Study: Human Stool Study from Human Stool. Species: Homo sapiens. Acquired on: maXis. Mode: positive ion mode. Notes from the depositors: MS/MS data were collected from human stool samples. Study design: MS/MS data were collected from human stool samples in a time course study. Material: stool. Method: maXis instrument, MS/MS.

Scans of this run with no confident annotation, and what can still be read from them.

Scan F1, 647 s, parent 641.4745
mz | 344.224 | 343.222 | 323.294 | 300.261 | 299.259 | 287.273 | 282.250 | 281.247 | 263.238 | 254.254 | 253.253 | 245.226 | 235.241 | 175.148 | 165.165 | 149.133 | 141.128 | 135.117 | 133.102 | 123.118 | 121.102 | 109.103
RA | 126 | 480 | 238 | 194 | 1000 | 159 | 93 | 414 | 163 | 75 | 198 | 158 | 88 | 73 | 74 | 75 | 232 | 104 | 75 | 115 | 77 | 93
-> Fragments with one fitting formula: 165.165 C12H21+, 149.133 C11H17+, 135.117 C10H15+, 133.102 C10H13+, 123.118 C9H15+, 121.102 C9H13+.

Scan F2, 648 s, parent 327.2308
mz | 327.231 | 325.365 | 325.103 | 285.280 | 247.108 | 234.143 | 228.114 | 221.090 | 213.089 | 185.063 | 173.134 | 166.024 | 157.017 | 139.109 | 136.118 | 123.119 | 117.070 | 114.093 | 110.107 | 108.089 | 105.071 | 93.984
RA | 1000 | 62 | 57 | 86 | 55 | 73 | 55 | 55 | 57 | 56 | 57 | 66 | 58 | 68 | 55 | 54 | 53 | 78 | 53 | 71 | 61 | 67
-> Tentative composition C20H32NaO2+. Another ion of the same compound would help confirm this.

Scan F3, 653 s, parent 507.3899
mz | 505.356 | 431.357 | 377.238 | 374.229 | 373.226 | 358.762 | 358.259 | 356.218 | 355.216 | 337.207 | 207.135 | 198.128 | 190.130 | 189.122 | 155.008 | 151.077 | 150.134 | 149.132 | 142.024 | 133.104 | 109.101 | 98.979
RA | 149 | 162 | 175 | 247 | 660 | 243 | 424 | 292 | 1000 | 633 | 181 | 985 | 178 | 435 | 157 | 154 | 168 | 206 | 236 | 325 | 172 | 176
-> Fragments with one fitting formula: 109.101 C8H13+.

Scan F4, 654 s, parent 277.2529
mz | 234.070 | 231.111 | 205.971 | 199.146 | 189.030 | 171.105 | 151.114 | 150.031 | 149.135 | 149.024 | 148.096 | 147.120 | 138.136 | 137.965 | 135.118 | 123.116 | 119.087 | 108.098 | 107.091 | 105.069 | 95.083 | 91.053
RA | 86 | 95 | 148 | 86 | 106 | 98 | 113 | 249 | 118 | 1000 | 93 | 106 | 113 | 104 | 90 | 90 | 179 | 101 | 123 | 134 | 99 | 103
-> Tentative composition C19H33O+. Much of the strong signal is not assigned to this ion.

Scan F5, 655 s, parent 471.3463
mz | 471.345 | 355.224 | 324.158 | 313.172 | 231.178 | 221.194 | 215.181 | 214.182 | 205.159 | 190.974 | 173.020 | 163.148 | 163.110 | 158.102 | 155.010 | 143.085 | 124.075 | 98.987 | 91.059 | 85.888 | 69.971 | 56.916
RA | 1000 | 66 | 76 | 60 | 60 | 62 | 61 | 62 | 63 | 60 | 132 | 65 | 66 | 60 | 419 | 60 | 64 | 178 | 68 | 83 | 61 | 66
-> Tentative composition C28H48NaO4+. Another ion of the same compound would help confirm this.

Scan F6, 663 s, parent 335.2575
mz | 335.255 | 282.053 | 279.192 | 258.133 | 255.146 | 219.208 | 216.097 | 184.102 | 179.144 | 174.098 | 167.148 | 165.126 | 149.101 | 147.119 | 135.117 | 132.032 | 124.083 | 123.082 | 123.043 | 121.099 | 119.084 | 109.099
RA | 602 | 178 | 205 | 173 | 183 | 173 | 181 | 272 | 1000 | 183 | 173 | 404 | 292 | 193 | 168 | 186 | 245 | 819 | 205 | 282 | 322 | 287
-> Fragments with one fitting formula: 135.117 C10H15+, 123.082 C8H11O+.

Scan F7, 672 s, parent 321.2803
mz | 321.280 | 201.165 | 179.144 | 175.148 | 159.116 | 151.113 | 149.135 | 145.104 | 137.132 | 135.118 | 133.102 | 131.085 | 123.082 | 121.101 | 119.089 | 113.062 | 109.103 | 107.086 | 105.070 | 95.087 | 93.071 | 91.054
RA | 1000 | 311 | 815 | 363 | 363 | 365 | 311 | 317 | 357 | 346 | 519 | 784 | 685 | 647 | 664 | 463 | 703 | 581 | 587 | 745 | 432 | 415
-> Likely formula C21H36O2 ([M+H]+, ion C21H37O2+). (p = 0.85).
Chance of each structure for C21H36O2 [M+H]+: pregnanediol, CC(O)C1CCC2C3CCC4CC(O)CCC4(C)C3CCC12C: 20%; bolasterone m, CC1CC2CC(O)CCC2(C)C2CCC3(C)C(CCC3(C)O)C12: 6%; CC12CCCC(CO)C1CCC1C2CCC2(C)C1CCC2(C)O: 4%; other: 70%
Peak assignments: 321.280: precursor; 179.144: C12H19O+ (C9H18O lost); 175.148: C13H19+ (C8H18O2 lost); 151.113: C10H15O+ (C11H22O lost); 137.132: C10H17+ (C11H20O2 lost); 135.118: C10H15+ (C11H22O2 lost); 133.102: C10H13+ (C11H24O2 lost); 131.085: C10H11+ (C11H26O2 lost); 123.082: C8H11O+ (C13H26O lost); 121.101: C9H13+; 109.103: C8H13+; 107.086: C8H11+; 105.070: C8H9+; 95.087: C7H11+; 93.071: C7H9+; 91.054: C7H7+

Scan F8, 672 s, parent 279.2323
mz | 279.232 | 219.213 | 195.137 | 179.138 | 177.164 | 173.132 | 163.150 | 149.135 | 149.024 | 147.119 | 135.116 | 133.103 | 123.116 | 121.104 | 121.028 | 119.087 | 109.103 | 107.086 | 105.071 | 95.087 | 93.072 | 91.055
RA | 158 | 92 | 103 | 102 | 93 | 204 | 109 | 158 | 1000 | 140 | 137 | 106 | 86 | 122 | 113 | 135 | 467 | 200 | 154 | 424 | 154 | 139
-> The ion is C18H31O2+. Much of the strong signal is not assigned to this ion.

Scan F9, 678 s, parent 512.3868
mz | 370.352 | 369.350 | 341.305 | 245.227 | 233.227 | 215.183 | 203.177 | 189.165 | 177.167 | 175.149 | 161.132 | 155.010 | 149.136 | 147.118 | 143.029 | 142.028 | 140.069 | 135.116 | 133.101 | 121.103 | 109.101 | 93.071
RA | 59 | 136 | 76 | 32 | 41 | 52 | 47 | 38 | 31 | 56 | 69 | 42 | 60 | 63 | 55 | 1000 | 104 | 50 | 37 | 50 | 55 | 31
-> Tentative composition C29H55NO4P+. A better scan would help confirm this. (p = 0.81).
Peak assignments: 233.227: C17H29+; 175.149: C13H19+; 147.118: C11H15+; 109.101: C8H13+

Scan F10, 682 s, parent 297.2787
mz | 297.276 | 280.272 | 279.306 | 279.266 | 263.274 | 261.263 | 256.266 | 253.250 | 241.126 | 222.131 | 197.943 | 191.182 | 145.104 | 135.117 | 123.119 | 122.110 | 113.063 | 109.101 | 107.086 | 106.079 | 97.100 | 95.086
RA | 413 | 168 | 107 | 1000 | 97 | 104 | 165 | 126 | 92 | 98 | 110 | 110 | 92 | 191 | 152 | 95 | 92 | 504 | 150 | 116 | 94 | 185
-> The ion is C19H37O2+.

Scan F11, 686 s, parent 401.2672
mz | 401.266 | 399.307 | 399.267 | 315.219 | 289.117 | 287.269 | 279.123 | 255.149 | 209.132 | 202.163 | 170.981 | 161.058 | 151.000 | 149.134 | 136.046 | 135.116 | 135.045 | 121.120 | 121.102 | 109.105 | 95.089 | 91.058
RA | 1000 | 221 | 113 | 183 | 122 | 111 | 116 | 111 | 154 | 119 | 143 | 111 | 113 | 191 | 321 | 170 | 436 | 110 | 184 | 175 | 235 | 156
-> Tentative composition C23H38NaO4+. Another ion of the same compound would help confirm this.

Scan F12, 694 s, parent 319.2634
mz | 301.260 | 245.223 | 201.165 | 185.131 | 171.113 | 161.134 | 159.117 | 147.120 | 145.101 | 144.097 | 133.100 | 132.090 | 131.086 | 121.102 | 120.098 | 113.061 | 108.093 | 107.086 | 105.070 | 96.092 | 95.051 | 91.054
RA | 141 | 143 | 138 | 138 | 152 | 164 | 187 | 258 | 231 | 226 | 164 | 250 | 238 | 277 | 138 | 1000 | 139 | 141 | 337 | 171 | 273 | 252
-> The ion is C21H35O2+.

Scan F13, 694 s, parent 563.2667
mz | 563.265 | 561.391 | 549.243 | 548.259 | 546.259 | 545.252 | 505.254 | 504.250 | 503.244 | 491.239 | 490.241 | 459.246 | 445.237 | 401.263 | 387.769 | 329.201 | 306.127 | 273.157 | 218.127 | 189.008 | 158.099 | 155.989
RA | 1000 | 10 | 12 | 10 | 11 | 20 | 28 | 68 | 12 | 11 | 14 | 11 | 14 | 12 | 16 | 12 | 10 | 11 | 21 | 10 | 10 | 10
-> Tentative composition C34H35N4O4+.

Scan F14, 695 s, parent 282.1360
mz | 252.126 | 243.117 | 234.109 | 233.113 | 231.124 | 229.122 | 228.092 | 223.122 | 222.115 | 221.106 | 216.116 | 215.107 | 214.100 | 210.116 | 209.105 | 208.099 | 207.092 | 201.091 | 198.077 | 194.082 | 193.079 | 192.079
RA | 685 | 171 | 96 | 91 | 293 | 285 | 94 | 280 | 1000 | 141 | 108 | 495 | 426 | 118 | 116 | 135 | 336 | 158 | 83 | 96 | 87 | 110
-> Precursor loses CH2O to 252.126, C2H4O2 to 222.115.

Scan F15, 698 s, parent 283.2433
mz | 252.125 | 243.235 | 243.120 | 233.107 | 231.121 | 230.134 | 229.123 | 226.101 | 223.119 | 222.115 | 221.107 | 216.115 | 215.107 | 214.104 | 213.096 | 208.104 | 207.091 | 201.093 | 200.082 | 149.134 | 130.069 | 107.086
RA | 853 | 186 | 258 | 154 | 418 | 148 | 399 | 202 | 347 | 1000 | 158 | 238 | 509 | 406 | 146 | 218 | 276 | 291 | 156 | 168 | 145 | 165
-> Tentative composition C21H31+. Another ion of the same compound would help confirm this. Much of the strong signal is not assigned to this ion.

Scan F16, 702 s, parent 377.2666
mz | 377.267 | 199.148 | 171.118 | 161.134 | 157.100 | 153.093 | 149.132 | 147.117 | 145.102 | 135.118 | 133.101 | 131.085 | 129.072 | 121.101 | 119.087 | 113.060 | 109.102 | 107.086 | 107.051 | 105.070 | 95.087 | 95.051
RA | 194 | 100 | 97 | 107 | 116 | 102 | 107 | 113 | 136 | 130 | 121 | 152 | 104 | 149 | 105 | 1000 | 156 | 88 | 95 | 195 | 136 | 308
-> Fragments with one fitting formula: 171.118 C13H15+, 147.117 C11H15+, 145.102 C11H13+, 135.118 C10H15+, 133.101 C10H13+, 121.101 C9H13+, 119.087 C9H11+, 109.102 C8H13+, 107.086 C8H11+, 107.051 C7H7O+, 105.070 C8H9+, 95.087 C7H11+.

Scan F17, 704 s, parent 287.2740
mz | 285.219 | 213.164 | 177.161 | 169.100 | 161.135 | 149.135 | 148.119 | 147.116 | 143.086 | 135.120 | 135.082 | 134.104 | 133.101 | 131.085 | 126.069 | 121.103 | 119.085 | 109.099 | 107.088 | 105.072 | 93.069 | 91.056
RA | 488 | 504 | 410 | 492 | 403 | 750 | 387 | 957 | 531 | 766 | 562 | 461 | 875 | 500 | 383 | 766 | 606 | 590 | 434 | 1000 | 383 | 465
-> Fragments with one fitting formula: 121.103 C9H13+.

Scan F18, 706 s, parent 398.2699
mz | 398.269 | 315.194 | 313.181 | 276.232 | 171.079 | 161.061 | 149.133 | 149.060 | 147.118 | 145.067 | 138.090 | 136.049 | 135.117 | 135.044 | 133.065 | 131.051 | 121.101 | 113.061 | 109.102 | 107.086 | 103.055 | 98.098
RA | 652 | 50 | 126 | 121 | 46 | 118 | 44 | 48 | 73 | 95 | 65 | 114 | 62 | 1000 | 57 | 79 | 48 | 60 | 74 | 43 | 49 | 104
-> [M+H]+ of C25H35NO3; a weak lead is O=C(C=CCCCCCCCCC=Cc1ccc2c(c1)OCO2)N1CCCCC1 or something close to it. Class: Benzodioxoles. (p = 0.50).
Chance of each structure for C25H35NO3 [M+H]+: O=C(C=CCCCCCCCCC=Cc1ccc2c(c1)OCO2)N1CCCCC1: 50%; other: 50%
Peak assignments: 398.269: precursor; 313.181: C20H25O3+ (C5H11N lost); 276.232: C18H30NO+ (C7H6O2 lost); 161.061: C10H9O2+; 149.133: C11H17+; 149.060: C9H9O2+; 147.118: C11H15+; 145.067: C10H9O+; 135.117: C10H15+; 135.044: C8H7O2+; 133.065: C9H9O+; 131.051: C9H7O+; 121.101: C9H13+; 113.061: C6H9O2+; 109.102: C8H13+; 107.086: C8H11+; 103.055: C8H7+; 98.098: C6H12N+

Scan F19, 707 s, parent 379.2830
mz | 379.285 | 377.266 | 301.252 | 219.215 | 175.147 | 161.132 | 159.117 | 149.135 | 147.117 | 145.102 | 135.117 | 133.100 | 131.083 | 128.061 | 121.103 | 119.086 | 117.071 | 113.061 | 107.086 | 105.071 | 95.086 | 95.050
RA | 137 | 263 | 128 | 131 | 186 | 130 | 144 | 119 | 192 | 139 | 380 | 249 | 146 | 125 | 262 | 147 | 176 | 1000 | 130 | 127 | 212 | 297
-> Tentative composition C23H39O4+. A better scan would help confirm this. (p = 0.69).
Chance of each structure for C23H38O4 [M+H]+: Persenone A, CCCCCC=CCC=CCCCCCC=CC(=O)CC(O)COC(C)=O: 31%; other: 69%
Peak assignments: 379.285: precursor; 301.252: C21H33O+ (C2H6O3 lost); 159.117: C12H15+; 147.117: C11H15+; 145.102: C11H13+; 135.117: C10H15+; 119.086: C9H11+; 117.071: C9H9+; 113.061: C6H9O2+; 107.086: C8H11+; 105.071: C8H9+; 95.086: C7H11+; 95.050: C6H7O+

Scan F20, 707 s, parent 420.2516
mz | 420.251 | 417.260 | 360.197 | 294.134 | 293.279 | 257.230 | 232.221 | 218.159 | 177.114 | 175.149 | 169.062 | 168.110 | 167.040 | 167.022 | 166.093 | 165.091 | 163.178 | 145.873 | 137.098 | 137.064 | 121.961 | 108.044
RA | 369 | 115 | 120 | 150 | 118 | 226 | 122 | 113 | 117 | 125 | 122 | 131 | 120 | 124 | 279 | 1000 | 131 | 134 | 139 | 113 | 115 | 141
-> The ion is C25H35NNaO3+. Another ion of the same compound would help confirm this. Much of the strong signal is not assigned to this ion.

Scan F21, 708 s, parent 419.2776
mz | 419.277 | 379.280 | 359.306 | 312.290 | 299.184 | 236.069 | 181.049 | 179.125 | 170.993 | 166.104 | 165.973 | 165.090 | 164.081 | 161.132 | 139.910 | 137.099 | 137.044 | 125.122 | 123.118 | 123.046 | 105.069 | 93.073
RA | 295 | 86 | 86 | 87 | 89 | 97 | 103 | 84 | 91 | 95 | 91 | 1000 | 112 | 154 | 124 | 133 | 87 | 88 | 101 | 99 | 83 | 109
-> Fragments with one fitting formula: 123.118 C9H15+, 123.046 C7H7O2+.

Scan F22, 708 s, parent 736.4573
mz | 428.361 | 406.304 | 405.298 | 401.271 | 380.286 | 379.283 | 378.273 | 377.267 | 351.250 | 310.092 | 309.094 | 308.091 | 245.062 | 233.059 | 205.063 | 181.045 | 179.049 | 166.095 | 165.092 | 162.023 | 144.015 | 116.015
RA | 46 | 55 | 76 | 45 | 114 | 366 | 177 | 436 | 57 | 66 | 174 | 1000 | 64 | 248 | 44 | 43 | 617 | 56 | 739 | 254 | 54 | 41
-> Tentative composition C39H66N3O8S+. (p = 0.60).
Peak assignments: 405.298: C20H41N2O6+; 401.271: C25H37O4+; 379.283: C18H39N2O6+; 377.267: C18H37N2O6+; 245.062: C17H9O2+; 205.063: C10H9N2O3+; 181.045: C4H9N2O6+; 165.092: C10H13O2+; 162.023: C5H8NO3S+; 144.015: CH6NO7+
